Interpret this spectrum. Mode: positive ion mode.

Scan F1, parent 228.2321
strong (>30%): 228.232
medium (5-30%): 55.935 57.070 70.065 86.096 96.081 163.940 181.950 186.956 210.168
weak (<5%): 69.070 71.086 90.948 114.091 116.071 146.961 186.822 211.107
Likely inorganic or metal-containing ion. This scan alone may not settle the call. Confidence 0.78. Eluted at 180 s.

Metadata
Organism or sample type: Mus musculus
MS platform: Q Exactive
Preparation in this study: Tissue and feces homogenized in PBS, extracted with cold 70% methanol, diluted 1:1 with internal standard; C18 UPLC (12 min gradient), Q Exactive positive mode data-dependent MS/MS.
Extract: 70% methanol
Genotype: heterozygous Baat knockout
Material: feces
Study: BAAT knockout mouse metabolome
Keywords: Mouse, bile acid, BAAT
